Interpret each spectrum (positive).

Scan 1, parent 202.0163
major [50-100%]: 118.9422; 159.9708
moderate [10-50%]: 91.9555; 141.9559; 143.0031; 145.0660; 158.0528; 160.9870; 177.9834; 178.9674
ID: Reads as inorganic or metal-containing ion. Confidence 0.65. Retention time: 45 s.

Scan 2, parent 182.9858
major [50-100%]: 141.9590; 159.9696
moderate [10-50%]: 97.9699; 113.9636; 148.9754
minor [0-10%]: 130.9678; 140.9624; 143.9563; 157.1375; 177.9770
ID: Reads as inorganic or metal-containing ion. Confidence 0.80. Retention time: 52 s.

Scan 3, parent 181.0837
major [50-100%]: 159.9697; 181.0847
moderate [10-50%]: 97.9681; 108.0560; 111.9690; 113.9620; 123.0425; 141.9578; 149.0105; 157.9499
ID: Reads as inorganic or metal-containing ion. A better scan would help confirm this. Confidence 0.78. Retention time: 80 s.

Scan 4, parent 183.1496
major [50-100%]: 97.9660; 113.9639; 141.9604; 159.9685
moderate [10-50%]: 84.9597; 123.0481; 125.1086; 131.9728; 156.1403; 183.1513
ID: Reads as inorganic or metal-containing ion. A better scan would help confirm this. Confidence 0.78. Retention time: 75 s.

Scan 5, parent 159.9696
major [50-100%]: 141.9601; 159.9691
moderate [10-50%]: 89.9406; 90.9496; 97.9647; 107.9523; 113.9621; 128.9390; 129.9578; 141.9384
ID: Reads as inorganic or metal-containing ion. Confidence 0.65. Retention time: 54 s.

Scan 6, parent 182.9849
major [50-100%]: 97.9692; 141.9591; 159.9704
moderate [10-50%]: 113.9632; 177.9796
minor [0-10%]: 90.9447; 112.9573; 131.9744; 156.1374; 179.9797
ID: Reads as inorganic or metal-containing ion. Confidence 0.80. Retention time: 49 s.

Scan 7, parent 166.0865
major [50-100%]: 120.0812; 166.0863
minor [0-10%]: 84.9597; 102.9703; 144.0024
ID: [M+H]+ of C9H11NO2, probably Phenylalanine, NC(Cc1ccccc1)C(=O)O. Likely class: Carboxylic acids and derivatives. A better scan would help confirm this. Confidence 0.85. Retention time: 62 s.
Peaks:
  120.0812 C8H10N+ phenylalanine immonium
  166.0863 C9H12NO2+ precursor
Possible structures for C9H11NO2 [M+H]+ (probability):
  0.85 Phenylalanine, NC(Cc1ccccc1)C(=O)O
  0.15 not listed

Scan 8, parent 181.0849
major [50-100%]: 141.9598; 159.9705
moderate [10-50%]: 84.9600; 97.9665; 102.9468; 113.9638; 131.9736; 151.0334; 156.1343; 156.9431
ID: Reads as inorganic or metal-containing ion. A better scan would help confirm this. Confidence 0.65. Retention time: 74 s.

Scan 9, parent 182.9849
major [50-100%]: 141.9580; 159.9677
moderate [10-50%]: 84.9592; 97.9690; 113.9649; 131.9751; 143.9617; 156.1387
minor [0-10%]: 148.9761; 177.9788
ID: Reads as inorganic or metal-containing ion. Confidence 0.80. Retention time: 55 s.

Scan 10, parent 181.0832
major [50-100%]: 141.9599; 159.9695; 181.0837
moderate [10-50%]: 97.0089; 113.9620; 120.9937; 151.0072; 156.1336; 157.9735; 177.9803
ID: Reads as inorganic or metal-containing ion. Confidence 0.80. Retention time: 79 s.

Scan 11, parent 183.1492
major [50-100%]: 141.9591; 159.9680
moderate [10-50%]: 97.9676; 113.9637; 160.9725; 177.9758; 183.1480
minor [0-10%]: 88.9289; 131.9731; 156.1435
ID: Reads as inorganic or metal-containing ion. Confidence 0.80. Retention time: 65 s.

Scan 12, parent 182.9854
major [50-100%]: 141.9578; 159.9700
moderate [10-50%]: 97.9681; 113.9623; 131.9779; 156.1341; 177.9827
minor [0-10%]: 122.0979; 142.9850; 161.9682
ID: Reads as inorganic or metal-containing ion. Confidence 0.80. Retention time: 56 s.

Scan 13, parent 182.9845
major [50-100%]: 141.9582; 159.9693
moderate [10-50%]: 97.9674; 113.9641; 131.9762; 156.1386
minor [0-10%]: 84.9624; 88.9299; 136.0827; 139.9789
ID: Reads as inorganic or metal-containing ion. Confidence 0.80. Retention time: 57 s.

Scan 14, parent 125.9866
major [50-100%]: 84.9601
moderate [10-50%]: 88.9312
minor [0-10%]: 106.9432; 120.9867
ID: Reads as inorganic or metal-containing ion. Confidence 0.65. Retention time: 24 s.

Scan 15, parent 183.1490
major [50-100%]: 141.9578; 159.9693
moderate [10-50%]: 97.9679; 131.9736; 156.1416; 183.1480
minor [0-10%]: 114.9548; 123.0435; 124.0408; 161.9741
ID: Reads as inorganic or metal-containing ion. A better scan would help confirm this. Confidence 0.78. Retention time: 73 s.

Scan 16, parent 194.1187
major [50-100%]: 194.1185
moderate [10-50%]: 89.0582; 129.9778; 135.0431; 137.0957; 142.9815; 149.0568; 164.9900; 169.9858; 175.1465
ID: Tentative composition C11H16NO2+. A better scan would help confirm this. Retention time: 64 s.

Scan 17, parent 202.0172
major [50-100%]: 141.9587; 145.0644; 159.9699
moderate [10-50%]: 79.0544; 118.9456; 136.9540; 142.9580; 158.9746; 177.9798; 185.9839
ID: Tentative composition C7H8NO4S+. Retention time: 40 s.

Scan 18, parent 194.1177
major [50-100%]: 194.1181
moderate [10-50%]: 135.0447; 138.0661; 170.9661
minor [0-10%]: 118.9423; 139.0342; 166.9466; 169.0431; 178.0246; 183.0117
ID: Tentative composition C11H16NO2+. Retention time: 74 s.

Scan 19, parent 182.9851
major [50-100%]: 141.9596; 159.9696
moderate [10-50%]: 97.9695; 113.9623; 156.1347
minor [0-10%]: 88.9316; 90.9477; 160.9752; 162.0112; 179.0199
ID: Reads as inorganic or metal-containing ion. Confidence 0.80. Retention time: 54 s.

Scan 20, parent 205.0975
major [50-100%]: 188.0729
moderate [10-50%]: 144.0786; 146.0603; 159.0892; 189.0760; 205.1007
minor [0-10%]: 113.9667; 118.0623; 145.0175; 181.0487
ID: Composition C11H13N2O2+; not identified further. A better scan would help confirm this. Retention time: 80 s.

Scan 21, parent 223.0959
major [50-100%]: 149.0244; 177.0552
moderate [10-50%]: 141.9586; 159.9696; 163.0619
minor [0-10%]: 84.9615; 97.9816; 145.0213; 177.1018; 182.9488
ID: [M+H]+ of C12H14O4; best candidate, uncertain: Diethyl phthalate, CCOC(=O)c1ccccc1C(=O)OCC. Confidence 0.58. Retention time: 30 s.
Peaks:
  149.0244 C8H5O3+
  177.0552 C10H9O3+
Possible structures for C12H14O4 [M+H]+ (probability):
  0.58 Diethyl phthalate, CCOC(=O)c1ccccc1C(=O)OCC
  0.42 not listed

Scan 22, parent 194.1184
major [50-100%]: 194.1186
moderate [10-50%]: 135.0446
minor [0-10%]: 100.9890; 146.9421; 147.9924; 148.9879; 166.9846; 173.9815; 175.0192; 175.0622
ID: Tentative composition C11H16NO2+. A better scan would help confirm this. Retention time: 72 s.

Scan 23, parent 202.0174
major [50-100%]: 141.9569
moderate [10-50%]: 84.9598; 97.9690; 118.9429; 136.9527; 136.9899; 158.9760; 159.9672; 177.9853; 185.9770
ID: Reads as inorganic or metal-containing ion. Confidence 0.65. Retention time: 44 s.

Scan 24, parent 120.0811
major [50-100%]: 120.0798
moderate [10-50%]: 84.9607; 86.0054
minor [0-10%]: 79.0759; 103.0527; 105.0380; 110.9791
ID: Tentative composition C8H10N+. A better scan would help confirm this. Retention time: 64 s.

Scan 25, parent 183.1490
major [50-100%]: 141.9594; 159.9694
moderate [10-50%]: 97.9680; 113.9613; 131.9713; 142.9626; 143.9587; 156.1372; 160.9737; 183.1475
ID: Reads as inorganic or metal-containing ion. Confidence 0.80. Retention time: 76 s.

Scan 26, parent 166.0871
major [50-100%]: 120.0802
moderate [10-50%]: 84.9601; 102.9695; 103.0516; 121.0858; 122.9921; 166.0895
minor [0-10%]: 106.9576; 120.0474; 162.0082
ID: [M+H]+ of C9H11NO2; best candidate, uncertain: Phenylalanine, NC(Cc1ccccc1)C(=O)O. This spectrum alone may not be enough to confirm it. Confidence 0.55. Retention time: 29 s.
Peaks:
  120.0802 C8H10N+
Possible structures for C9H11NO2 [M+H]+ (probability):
  0.55 Phenylalanine, NC(Cc1ccccc1)C(=O)O
  0.45 not listed

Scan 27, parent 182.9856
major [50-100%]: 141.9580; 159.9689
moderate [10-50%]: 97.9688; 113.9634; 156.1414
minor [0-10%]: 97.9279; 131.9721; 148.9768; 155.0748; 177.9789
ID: Reads as inorganic or metal-containing ion. Confidence 0.80. Retention time: 48 s.

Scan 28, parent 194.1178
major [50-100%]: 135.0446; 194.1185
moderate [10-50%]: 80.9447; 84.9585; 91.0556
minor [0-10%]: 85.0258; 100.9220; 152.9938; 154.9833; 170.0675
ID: Composition C11H16NO2+; not identified further. Retention time: 73 s.

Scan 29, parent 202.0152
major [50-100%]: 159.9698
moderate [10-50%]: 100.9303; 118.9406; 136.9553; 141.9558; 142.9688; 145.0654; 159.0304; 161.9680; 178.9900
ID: Reads as inorganic or metal-containing ion. Confidence 0.65. Retention time: 38 s.

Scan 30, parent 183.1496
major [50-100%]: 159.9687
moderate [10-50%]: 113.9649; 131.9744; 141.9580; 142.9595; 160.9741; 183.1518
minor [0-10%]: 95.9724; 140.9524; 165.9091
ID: Reads as inorganic or metal-containing ion. A better scan would help confirm this. Confidence 0.78. Retention time: 77 s.

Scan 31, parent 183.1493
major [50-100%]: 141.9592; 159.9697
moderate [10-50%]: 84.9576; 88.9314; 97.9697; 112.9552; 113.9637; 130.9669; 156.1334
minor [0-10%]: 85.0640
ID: Reads as inorganic or metal-containing ion. A better scan would help confirm this. Confidence 0.78. Retention time: 71 s.

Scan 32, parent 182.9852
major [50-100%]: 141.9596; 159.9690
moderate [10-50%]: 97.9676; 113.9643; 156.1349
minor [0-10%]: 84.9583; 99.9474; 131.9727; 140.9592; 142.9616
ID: Reads as inorganic or metal-containing ion. Confidence 0.80. Retention time: 42 s.

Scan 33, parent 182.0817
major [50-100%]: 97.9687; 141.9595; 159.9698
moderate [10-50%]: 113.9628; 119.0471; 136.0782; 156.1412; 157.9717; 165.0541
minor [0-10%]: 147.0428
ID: Tentative composition C9H12NO3+. Some main peaks are unassigned, so the spectrum may be mixed. Retention time: 31 s.

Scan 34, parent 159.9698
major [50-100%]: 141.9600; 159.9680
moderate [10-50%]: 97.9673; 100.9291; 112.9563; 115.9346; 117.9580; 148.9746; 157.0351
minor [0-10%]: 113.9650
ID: Mass differences fit H2O to 141.9600. Retention time: 56 s.

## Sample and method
Acquired on: maXis 4G
Study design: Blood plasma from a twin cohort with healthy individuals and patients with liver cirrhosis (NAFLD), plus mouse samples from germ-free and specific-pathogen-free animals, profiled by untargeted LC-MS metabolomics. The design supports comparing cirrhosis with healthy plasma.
Run details: run type: blank
Project: Nobel twin study blood plasma
